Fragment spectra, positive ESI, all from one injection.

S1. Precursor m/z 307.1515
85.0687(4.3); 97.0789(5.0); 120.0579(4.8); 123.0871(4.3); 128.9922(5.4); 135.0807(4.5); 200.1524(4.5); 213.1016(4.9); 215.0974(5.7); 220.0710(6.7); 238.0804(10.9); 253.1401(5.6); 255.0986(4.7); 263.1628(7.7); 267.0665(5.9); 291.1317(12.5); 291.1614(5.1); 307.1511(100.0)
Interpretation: Best ion formula, uncertain: C15H24NaO5+. This scan alone may not settle the call. Retention time: 3.3 min.

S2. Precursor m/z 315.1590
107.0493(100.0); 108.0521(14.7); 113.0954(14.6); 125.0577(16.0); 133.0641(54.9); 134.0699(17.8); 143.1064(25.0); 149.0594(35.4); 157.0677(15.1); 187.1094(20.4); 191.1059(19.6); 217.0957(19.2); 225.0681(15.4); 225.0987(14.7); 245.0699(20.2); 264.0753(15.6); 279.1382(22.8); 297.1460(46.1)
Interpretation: Likely formula C19H22O4 ([M+H]+, ion C19H23O4+). Much of the strong signal is not assigned to this ion. Retention time: 3.4 min.

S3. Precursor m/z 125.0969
79.0547(59.6) [C6H7+ loss of C2H6O]; 84.9605(21.3); 97.0299(20.8); 97.1019(21.3) [C7H13+ loss of CO]; 107.0858(23.0) [C8H11+ loss of H2O]; 115.0062(20.4); 116.9652(23.0); 125.0954(100.0) [precursor]
Interpretation: Best ion formula, uncertain: C8H13O+. Estimated probability 0.78. Retention time: 3.3 min.
Structure candidates, most likely first: gamma-Octanolactone, CCCCC1CCC(=O)O1 as [M+H-H2O]+ (15%) | 3-ethylidenecyclohexan-1-one, CC=C1CCCC(=O)C1 as [M+H]+ (3%) | none of these (82%)

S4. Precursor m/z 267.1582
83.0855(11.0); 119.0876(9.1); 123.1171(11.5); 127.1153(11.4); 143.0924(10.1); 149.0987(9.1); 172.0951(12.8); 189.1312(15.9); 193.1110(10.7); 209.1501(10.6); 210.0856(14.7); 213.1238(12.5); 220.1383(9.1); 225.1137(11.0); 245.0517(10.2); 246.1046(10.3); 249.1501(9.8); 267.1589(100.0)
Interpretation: The ion is C15H23O4+. This scan alone may not settle the call. Retention time: 3.4 min.

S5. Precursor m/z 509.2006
85.0311(6.3); 101.0598(6.5) [C5H9O2+]; 165.0892(8.7); 181.0499(100.0) [C9H9O4+]; 182.0520(15.5); 199.0594(18.1) [C9H11O5+]; 201.1293(6.3); 215.0299(6.1); 249.1497(9.0) [C15H21O3+]; 267.1561(7.1); 303.0844(6.3) [C16H15O6+]; 325.0891(8.1); 343.1028(19.7) [C15H19O9+]; 434.8155(6.6); 473.2729(6.1); 491.2816(10.0); 498.7536(6.2); 507.2570(11.6)
Interpretation: Best ion formula, uncertain: C25H33O11+. Estimated probability 0.54. Retention time: 3.5 min.

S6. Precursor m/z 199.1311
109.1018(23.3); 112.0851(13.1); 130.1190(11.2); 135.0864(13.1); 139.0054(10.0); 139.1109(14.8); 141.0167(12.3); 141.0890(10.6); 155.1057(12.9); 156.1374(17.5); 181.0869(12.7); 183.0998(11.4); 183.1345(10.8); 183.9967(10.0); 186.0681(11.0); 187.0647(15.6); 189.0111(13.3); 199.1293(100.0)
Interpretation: No formula scored well. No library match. Retention time: 3.5 min.

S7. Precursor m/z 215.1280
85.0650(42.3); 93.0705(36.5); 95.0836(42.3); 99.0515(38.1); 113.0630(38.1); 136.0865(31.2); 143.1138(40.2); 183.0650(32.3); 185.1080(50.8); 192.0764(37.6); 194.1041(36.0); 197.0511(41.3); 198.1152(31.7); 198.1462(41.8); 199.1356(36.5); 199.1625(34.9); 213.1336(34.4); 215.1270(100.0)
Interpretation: The ion is C11H19O4+. This scan alone may not settle the call. Much of the strong signal is not assigned to this ion. Retention time: 3.5 min.

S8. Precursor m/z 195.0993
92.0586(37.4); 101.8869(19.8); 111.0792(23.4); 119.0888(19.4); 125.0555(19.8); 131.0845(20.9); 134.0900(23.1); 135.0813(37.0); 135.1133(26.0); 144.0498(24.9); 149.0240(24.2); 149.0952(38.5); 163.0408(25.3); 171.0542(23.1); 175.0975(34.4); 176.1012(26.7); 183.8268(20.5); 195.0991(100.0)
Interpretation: Best ion formula, uncertain: C9H16NaO3+. Retention time: 3.5 min.

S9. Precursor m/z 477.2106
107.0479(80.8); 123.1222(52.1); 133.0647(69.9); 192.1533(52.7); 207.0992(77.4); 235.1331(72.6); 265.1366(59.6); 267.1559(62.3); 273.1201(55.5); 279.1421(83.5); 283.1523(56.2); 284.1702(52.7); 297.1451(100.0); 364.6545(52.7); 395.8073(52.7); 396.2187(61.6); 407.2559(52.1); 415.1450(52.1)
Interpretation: Best ion formula, uncertain: C25H33O9+. This scan alone may not settle the call. Much of the strong signal is not assigned to this ion. Retention time: 3.4 min.

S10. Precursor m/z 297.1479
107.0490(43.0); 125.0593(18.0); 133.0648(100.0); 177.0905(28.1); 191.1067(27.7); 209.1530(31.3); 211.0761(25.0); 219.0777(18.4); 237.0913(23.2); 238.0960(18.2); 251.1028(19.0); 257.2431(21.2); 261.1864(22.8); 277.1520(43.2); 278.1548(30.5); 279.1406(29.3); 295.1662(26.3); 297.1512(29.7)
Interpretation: Best ion formula, uncertain: C19H21O3+. Much of the strong signal is not assigned to this ion. Retention time: 3.4 min.

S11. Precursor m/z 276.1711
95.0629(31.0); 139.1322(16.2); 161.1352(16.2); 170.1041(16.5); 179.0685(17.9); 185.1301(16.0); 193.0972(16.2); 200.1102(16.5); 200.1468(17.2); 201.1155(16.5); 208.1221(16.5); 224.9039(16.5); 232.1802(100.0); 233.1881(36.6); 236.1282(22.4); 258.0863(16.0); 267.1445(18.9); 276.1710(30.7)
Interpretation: Best ion formula, uncertain: C15H22N3O2+. This scan alone may not settle the call. Much of the strong signal is not assigned to this ion. Retention time: 3.5 min.

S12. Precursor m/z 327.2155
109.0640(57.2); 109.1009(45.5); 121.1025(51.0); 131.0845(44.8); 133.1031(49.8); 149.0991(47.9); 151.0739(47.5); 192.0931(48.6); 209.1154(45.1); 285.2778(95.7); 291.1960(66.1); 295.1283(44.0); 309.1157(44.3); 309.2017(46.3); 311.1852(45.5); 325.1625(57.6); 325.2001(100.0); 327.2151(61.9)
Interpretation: Best ion formula, uncertain: C18H31O5+. This scan alone may not settle the call. Retention time: 3.5 min.

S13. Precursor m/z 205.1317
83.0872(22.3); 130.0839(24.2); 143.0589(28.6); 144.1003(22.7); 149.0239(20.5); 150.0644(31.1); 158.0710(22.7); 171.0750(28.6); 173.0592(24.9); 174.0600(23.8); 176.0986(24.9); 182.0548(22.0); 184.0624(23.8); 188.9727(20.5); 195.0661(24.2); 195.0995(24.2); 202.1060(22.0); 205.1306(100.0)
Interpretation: Best ion formula, uncertain: C10H18N2NaO+. This scan alone may not settle the call. Much of the strong signal is not assigned to this ion. Retention time: 3.5 min.

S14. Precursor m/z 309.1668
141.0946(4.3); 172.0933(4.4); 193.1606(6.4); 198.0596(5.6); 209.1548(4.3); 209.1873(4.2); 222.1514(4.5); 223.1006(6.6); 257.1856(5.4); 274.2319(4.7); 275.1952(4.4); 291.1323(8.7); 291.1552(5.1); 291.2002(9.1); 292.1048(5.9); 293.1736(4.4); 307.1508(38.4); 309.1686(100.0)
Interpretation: Best ion formula, uncertain: C15H26NaO5+. This scan alone may not settle the call. Retention time: 3.3 min.

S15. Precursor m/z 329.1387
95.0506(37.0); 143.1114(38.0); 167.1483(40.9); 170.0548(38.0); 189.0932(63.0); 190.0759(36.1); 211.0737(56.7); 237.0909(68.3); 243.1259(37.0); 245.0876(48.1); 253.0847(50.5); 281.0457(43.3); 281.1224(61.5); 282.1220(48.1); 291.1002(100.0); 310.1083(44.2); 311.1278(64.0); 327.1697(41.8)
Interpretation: The ion is C19H21O5+. Much of the strong signal is not assigned to this ion. Retention time: 3.3 min.

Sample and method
Organism: Homo sapiens
MS platform: maXis
Preparation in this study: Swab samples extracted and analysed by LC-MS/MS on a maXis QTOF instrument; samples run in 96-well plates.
Sample: material: skin of right hand
Dataset: Amazon skin and environmental samples
